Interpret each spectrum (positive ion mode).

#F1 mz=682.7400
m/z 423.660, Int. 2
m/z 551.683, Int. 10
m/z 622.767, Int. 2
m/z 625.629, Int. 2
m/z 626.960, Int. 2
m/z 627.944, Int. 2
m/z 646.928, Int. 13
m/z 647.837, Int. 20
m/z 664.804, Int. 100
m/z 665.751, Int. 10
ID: Likely inorganic or metal-containing ion. This scan alone may not settle the call. Confidence 0.78. Retention time: 68.1 min.

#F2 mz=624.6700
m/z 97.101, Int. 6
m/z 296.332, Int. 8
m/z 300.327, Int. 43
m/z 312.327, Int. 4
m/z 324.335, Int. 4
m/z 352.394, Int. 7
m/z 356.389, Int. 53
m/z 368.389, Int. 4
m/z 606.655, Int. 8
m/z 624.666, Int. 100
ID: Ranked ion formulas (unconfirmed): C41H86NO2+, score 0.20. Small ions: 97.101 C7H13+. Retention time: 65.8 min.

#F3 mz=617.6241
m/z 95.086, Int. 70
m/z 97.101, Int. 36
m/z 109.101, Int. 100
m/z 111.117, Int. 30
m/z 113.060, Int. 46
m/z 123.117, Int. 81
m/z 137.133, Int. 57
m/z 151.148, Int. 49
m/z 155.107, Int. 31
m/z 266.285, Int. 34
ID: Ranked ion formulas (unconfirmed): C42H81O2+, score 0.63. Assuming C42H81O2+: assigned ions: 155.107 C9H15O2+, 151.148 C11H19+, 137.133 C10H17+, 123.117 C9H15+, 113.060 C6H9O2+, 111.117 C8H15+, 109.101 C8H13+, 97.101 C7H13+, 95.086 C7H11+. Retention time: 66.0 min.

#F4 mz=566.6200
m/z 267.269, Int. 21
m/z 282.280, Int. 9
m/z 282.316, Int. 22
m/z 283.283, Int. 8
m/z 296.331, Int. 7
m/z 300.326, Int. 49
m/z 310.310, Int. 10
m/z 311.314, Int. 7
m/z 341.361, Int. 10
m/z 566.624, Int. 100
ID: Ranked ion formulas (unconfirmed): C38H80NO+, score 0.17. Retention time: 66.9 min.

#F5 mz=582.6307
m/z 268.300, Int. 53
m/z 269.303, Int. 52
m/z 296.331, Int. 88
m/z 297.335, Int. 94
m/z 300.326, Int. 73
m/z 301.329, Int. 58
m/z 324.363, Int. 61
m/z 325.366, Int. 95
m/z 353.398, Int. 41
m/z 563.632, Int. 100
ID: No confident match or formula. Retention time: 66.2 min.

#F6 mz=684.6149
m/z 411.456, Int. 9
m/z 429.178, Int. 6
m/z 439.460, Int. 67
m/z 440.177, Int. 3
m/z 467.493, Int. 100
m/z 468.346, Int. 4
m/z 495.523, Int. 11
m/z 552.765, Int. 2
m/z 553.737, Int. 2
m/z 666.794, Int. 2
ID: Composition C41H82NO6+; not identified further. This scan alone may not settle the call. Retention time: 65.6 min.

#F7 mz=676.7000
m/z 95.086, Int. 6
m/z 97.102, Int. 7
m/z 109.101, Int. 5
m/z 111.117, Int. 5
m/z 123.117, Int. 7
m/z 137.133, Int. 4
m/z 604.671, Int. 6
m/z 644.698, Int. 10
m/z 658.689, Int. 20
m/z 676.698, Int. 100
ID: Neutral losses: H2O to 658.689. Small ions: 137.133 C10H17+, 111.117 C8H15+, 109.101 C8H13+, 97.102 C7H13+. Retention time: 67.4 min.

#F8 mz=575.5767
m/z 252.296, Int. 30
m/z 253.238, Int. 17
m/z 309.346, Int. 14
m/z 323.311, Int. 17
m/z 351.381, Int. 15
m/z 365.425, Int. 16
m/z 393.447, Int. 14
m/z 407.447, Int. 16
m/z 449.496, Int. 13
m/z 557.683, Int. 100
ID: Composition C39H75O2+; not identified further. This ion alone may not settle the call. Much of the strong signal is not assigned to this ion. Retention time: 63.7 min.

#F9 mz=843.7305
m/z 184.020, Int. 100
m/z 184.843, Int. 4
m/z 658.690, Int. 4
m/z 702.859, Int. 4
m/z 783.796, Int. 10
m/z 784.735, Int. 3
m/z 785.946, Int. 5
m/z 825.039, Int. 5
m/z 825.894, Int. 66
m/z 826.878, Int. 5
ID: Best ion formula, uncertain: C49H100N2O6P+. This scan alone may not settle the call. Retention time: 66.4 min.

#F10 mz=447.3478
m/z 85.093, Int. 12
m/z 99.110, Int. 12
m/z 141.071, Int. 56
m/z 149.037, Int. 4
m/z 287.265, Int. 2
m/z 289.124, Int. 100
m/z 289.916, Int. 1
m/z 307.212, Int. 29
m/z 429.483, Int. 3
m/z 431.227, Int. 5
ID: Best ion formula, uncertain: C28H47O4+. This scan alone may not settle the call. Much of the strong signal is not assigned to this ion. Retention time: 67.4 min.

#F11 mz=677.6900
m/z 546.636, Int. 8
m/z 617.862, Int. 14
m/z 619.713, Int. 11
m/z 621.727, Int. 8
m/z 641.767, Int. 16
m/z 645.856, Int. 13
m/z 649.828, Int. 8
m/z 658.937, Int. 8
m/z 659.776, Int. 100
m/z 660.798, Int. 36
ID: Best ion formula, uncertain: C44H89N2O2+. This scan alone may not settle the call. Retention time: 66.7 min.

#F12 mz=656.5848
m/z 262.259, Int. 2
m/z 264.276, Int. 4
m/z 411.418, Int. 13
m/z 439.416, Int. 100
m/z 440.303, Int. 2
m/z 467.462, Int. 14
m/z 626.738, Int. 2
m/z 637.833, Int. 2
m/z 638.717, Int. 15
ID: Best ion formula, uncertain: C39H78NO6+. Retention time: 63.9 min.
Peak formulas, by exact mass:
439.416: C28H55O3+
411.418: C27H55O2+

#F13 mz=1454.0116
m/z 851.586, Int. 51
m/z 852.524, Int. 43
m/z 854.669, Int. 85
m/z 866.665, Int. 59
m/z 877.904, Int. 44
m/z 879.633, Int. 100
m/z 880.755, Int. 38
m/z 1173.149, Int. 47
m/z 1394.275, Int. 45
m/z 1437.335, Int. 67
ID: Best ion formula, uncertain: C81H147O17P2+. This ion alone may not settle the call. Much of the strong signal is not assigned to this ion. Retention time: 66.0 min.

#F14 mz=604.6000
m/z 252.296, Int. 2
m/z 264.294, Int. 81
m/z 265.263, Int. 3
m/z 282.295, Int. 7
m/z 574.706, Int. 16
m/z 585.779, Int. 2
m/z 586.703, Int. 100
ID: Composition C40H78NO2+; not identified further. This scan alone may not settle the call. Much of the strong signal is not assigned to this ion. Retention time: 63.5 min.

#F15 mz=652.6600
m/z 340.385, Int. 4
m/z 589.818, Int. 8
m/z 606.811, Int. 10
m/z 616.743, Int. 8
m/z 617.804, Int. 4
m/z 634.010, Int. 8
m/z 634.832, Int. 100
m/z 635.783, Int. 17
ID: Likely inorganic or metal-containing ion. Confidence 0.80. Retention time: 65.3 min.

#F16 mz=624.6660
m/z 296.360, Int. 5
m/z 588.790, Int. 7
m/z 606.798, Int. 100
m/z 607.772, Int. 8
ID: Best ion formula, uncertain: C41H86NO2+. This scan alone may not settle the call. Retention time: 62.8 min.

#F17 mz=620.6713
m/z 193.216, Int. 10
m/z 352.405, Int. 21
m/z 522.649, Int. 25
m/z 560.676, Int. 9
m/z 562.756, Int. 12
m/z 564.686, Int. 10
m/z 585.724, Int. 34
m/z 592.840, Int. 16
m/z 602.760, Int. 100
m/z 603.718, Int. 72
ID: Best ion formula, uncertain: C42H86NO+. This scan alone may not settle the call. Retention time: 68.2 min.

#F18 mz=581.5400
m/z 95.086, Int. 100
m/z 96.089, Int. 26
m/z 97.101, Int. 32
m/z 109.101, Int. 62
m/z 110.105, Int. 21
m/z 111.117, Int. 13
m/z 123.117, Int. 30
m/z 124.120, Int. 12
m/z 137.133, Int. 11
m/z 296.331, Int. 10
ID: Small ions: 123.117 C9H15+, 111.117 C8H15+, 109.101 C8H13+, 97.101 C7H13+, 95.086 C7H11+. Retention time: 63.2 min.

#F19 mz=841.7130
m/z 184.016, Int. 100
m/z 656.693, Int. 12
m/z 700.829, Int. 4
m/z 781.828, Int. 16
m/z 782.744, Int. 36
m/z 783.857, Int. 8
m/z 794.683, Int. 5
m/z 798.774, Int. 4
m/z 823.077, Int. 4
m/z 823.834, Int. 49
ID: Likely the lipid SM 44:2;O2 (C49H97N2O6P, [M+H]+). This scan alone may not settle the call. Confidence 0.80. Retention time: 64.6 min.
Peak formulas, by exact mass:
794.683: C48H93NO5P+
184.016: C7H7NO3P+

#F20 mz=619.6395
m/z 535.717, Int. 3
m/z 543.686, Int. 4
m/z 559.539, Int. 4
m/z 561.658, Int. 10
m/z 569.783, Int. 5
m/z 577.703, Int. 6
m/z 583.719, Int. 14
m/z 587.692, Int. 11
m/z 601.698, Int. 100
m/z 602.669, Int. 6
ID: Composition C42H83O2+; not identified further. This scan alone may not settle the call. Much of the strong signal is not assigned to this ion. Retention time: 66.6 min.

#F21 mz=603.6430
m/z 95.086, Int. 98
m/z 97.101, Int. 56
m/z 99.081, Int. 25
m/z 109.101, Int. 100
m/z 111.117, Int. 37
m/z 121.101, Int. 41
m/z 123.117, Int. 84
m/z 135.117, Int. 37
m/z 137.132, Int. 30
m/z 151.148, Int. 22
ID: Ranked ion formulas (unconfirmed): C42H83O+, score 0.66. If right, neutral C42H82O, [M+H]+. Assuming C42H83O+: assigned ions: 151.148 C11H19+, 137.132 C10H17+, 135.117 C10H15+, 123.117 C9H15+, 121.101 C9H13+, 111.117 C8H15+, 109.101 C8H13+, 99.081 C6H11O+, 97.101 C7H13+, 95.086 C7H11+. Retention time: 66.7 min.

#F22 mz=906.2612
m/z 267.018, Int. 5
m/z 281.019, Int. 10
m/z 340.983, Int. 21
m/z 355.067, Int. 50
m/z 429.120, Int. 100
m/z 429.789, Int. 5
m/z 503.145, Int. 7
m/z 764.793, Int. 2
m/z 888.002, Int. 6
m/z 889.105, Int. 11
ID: Likely siloxane background ion. This scan alone may not settle the call. Confidence 0.93. Retention time: 66.1 min.

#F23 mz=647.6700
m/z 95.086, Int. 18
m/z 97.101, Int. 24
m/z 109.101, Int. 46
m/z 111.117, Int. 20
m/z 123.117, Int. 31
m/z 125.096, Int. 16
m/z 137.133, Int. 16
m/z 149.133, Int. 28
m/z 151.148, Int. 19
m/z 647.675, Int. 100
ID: Likely formula C44H86O2 ([M+H]+, ion C44H87O2+). Confidence 0.81. Retention time: 67.5 min.
Peak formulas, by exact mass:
647.675: C44H87O2+ (precursor)
151.148: C11H19+
149.133: C11H17+
137.133: C10H17+
125.096: C8H13O+
123.117: C9H15+
111.117: C8H15+
109.101: C8H13+
97.101: C7H13+
95.086: C7H11+

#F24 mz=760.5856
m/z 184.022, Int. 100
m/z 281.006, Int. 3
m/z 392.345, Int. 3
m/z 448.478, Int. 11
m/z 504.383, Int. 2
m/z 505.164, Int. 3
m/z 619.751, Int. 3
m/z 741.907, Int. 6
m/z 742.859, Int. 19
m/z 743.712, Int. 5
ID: Best ion formula, uncertain: C42H83NO8P+. Retention time: 65.2 min.

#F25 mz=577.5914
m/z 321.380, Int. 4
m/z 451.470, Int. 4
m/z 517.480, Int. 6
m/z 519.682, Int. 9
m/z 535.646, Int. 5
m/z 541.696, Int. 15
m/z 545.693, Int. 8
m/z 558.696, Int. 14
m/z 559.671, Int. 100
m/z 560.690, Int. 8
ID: Best ion formula, uncertain: C39H77O2+. This scan alone may not settle the call. Retention time: 64.7 min.

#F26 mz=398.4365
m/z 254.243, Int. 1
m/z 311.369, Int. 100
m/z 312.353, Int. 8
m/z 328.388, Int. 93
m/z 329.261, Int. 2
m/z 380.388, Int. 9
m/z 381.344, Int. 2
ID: Best ion formula, uncertain: C26H56NO+. Confidence 0.65. Retention time: 65.7 min.
Peak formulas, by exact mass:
311.369: C22H47+

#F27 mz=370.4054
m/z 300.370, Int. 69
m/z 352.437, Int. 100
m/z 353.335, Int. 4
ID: Composition C24H52NO+; not identified further. This scan alone may not settle the call. Retention time: 63.4 min.

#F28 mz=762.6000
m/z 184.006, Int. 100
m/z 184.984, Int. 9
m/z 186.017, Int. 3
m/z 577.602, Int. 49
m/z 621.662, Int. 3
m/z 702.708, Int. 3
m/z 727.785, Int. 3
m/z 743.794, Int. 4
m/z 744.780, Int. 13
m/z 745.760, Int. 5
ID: Best ion formula, uncertain: C42H85NO8P+. This scan alone may not settle the call. Retention time: 64.3 min.

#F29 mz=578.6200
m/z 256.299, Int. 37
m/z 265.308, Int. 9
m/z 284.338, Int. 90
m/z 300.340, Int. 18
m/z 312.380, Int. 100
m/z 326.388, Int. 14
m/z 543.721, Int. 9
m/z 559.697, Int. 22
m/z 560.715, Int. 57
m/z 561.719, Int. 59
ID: Best ion formula, uncertain: C39H80NO+. This scan alone may not settle the call. Retention time: 67.2 min.

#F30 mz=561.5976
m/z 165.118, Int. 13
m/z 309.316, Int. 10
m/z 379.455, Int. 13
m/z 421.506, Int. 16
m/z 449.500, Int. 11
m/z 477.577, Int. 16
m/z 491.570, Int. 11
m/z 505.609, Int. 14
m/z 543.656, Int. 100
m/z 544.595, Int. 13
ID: Best ion formula, uncertain: C39H77O+. This ion alone may not settle the call. Retention time: 67.3 min.

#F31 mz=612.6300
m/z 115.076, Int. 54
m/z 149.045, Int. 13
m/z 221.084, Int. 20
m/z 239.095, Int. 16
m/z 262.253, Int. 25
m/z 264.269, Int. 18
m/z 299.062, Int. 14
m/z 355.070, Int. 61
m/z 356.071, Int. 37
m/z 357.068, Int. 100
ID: No confident match or formula. Retention time: 64.8 min.

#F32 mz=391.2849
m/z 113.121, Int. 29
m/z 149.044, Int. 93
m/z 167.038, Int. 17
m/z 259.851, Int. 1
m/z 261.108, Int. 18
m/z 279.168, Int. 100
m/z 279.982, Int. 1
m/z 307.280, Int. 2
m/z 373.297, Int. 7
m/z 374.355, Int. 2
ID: Likely siloxane background ion. Confidence 0.95. Retention time: 66.5 min.

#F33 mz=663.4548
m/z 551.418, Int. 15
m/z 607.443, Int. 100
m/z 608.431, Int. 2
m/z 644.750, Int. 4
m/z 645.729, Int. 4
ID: Composition C42H64O4P+; not identified further. This scan alone may not settle the call. Much of the strong signal is not assigned to this ion. Retention time: 66.3 min.

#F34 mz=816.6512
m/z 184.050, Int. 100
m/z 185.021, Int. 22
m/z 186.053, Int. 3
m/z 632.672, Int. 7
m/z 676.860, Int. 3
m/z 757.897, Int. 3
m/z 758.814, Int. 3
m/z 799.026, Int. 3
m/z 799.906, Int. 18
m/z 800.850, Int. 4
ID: Best ion formula, uncertain: C46H91NO8P+. This scan alone may not settle the call. Confidence 0.63. Retention time: 63.1 min.
Peak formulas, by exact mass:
632.672: C43H86NO+
185.021: C4H10O6P+

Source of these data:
Organism or sample type: Homo sapiens
MS platform: LTQ Orbitrap Velos
Sample metadata: method: lipidomics LC-MS/MS, HSST3 column, positive mode; time: 12 h; material: primary lung fibroblasts; treatment: icMERS-CoV infection
Data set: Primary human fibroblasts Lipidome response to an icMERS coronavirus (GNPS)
